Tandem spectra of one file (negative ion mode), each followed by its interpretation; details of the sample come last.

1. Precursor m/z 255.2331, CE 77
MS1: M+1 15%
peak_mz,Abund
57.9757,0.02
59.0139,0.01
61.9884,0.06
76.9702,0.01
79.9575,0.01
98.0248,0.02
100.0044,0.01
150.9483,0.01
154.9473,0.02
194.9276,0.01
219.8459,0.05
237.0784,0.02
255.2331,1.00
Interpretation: Best ion formula, uncertain: C16H31O2-. RT 3.7 min.

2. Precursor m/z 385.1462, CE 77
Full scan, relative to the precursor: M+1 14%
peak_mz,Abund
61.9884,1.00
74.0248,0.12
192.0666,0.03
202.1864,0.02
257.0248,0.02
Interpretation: Small ions: 74.0248 C2H4NO2-. Formula candidates: C13H25N2O11- 0.73. RT 3.7 min.

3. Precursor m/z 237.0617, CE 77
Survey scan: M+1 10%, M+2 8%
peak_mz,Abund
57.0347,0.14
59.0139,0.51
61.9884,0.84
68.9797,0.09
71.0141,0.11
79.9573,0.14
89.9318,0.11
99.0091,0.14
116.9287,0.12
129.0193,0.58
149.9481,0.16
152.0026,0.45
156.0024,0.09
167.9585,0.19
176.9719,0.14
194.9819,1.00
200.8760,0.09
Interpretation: Best ion formula, uncertain: C8H13O8-. The call may need more than this one scan. Some main peaks are unassigned, so the spectrum may be mixed. RT 3.7 min.

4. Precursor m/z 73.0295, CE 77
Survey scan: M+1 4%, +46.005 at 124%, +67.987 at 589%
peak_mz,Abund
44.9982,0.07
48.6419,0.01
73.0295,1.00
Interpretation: Composition C3H5O2-; not identified further. This scan alone may not settle the call. Confidence 0.98. RT 3.7 min.
Peaks: 44.9982: CHO2- (loss of C2H4); 73.0295: C3H5O2- (precursor)
Ranked candidates for C3H6O2 [M-H]-: propionate, CCC(=O)O: 29%; none of these: 71%

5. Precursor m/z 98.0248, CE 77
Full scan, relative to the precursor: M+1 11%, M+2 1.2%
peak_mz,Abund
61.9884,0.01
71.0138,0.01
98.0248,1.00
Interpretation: Composition C4H4NO2-; not identified further. RT 3.7 min.

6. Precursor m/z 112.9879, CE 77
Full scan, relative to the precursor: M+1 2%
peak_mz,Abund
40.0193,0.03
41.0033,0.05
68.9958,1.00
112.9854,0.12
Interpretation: Likely formula C4H2O4 ([M-H]-, ion C4HO4-). RT 3.7 min.

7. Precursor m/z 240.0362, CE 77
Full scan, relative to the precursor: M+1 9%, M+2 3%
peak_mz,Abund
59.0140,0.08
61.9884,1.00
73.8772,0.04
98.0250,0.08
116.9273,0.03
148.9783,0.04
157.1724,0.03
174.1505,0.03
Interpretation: Best ion formula, uncertain: C6H10NO9-. Confidence 0.66. RT 3.8 min.
Peaks: 59.0140: C2H3O2-; 98.0250: C4H4NO2-

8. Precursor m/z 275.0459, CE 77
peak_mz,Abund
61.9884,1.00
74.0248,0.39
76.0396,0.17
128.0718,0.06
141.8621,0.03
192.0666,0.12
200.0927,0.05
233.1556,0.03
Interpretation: Small ions: 128.0718 C6H10NO2-, 74.0248 C2H4NO2-. The spectrum may be mixed. RT 3.8 min.

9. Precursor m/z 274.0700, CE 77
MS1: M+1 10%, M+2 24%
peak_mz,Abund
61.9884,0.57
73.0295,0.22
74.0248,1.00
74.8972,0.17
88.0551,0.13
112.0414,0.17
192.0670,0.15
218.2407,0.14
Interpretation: Small ions: 74.0248 C2H4NO2-, 73.0295 C3H5O2-. Formula candidates: C7H17NO8P- 0.38; C12H11F3NO3- 0.36. RT 3.8 min.

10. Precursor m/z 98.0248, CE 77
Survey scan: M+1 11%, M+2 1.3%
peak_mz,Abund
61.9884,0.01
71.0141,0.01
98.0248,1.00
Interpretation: Composition C4H4NO2-; not identified further. RT 3.8 min.

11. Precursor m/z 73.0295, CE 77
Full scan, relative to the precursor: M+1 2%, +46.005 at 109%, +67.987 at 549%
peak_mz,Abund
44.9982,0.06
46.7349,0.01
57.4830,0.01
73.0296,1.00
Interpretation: Composition C3H5O2-; not identified further. This scan alone may not settle the call. Confidence 0.98. RT 3.8 min.
Peaks: 44.9982: CHO2- (loss of C2H4); 73.0296: C3H5O2- (precursor)
Ranked candidates for C3H6O2 [M-H]-: propionate, CCC(=O)O: 26%; none of these: 74%

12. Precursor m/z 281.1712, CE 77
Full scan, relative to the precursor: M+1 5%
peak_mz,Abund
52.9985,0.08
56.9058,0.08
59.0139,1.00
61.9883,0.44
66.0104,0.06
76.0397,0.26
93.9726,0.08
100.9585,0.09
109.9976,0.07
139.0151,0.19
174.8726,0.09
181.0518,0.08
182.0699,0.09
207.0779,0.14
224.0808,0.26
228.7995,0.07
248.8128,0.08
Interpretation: Small ions: 59.0139 C2H3O2-. Formula candidates: C11H25N2O6- 0.16. RT 3.8 min.

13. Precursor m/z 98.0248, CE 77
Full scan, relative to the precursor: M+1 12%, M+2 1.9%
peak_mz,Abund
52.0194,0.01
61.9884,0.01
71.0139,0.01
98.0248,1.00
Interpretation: Composition C4H4NO2-; not identified further. Confidence 0.97. RT 3.9 min.
Peaks: 52.0194: C3H2N- (loss of CH2O2); 71.0139: C3H3O2- (loss of HCN); 98.0248: C4H4NO2- (precursor)

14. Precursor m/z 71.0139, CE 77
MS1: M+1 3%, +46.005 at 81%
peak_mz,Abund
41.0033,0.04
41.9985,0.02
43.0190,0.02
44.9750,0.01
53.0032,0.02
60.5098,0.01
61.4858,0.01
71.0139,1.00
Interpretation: Composition C3H3O2-; not identified further. Possibly formed in the source. Confidence 1.00. RT 3.9 min.
Peaks: 41.0033: C2HO- (loss of CH2O); 43.0190: C2H3O- (loss of CO); 53.0032: C3HO- (loss of H2O); 71.0139: C3H3O2- (precursor)

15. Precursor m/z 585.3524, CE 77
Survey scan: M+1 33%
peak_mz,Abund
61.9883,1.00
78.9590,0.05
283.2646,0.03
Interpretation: Formula candidates: C26H54N2O10P- 0.15. RT 3.9 min.

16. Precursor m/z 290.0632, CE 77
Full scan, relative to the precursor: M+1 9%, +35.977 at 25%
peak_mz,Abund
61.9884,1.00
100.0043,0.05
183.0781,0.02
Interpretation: Formula candidates: C9H12N3O8- 0.80. RT 3.9 min.

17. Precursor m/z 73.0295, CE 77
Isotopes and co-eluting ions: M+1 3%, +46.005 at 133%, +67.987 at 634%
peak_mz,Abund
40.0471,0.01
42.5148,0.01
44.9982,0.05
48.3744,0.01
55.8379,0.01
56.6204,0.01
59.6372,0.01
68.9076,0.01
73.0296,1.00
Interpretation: Composition C3H5O2-; not identified further. RT 3.9 min.

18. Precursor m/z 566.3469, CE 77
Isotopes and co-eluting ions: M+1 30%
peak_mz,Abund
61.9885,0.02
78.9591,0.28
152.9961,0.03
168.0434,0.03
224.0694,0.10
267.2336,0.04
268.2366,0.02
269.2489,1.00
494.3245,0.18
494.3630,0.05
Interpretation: A weak lead: PC 19:0;O, C27H54NO9P, [M-H]-. Confidence 0.69. RT 3.9 min.
Peaks: 78.9591: O3P-; 224.0694: C7H15NO5P-; 269.2489: C17H33O2-; 494.3245: C24H49NO7P- (loss of C3H4O2); 494.3630: C25H53NO6P- (loss of C2O3)

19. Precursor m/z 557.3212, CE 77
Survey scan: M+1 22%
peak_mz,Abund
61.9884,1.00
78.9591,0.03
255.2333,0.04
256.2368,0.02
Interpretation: Formula candidates: C24H50N2O10P- 0.29. RT 3.9 min.

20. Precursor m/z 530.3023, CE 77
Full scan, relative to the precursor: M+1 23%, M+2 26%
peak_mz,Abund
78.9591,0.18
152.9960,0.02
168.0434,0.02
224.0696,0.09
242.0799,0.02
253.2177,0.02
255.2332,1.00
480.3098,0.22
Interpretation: Likely the lipid LPC 16:0 (C24H50NO7P, [M+Cl]-). Confidence 0.85. RT 3.9 min.
Peaks: 255.2332: C16H31O2-

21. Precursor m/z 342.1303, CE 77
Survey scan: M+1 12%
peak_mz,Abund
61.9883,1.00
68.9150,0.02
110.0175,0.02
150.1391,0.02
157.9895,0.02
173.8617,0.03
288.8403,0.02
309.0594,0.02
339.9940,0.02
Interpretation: Formula candidates: C14H20N3O7- 0.16. RT 4.0 min.

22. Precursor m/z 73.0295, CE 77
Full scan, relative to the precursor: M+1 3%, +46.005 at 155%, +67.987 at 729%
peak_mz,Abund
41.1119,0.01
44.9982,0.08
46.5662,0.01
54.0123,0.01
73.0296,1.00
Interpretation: Composition C3H5O2-; not identified further. This scan alone may not settle the call. Confidence 0.98. RT 4.0 min.
Peaks: 44.9982: CHO2- (loss of C2H4); 73.0296: C3H5O2- (precursor)
Ranked candidates for C3H6O2 [M-H]-: propionate, CCC(=O)O: 26%; Hydroxyacetone, CC(=O)CO: 3%; none of these: 71%

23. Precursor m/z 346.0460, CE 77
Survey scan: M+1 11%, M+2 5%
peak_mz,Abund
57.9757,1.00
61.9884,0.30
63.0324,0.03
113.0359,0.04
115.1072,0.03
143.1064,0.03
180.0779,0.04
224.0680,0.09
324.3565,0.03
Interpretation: No annotation. RT 4.0 min.

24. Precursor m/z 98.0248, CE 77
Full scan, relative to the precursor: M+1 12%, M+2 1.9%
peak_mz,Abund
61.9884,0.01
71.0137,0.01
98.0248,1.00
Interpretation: Composition C4H4NO2-; not identified further. RT 4.0 min.

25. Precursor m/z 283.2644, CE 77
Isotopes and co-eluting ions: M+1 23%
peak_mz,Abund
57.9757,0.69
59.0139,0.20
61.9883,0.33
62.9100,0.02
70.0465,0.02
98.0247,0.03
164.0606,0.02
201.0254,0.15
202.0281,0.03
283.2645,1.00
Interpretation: Best ion formula, uncertain: C18H35O2-. RT 4.0 min.

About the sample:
Organism or sample type: Mus musculus
Instrument: Thermo orbitrap exploris 240
Time: 2 h
Treatment: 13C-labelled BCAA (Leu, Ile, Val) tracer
Material: differentiated brown adipocytes
Genotype: MBC knockout
Sample: Cell; chromatography: HILIC; ACQUITY UPLC BEH Amide (100 × 2.1mm, 1.7um)
Study: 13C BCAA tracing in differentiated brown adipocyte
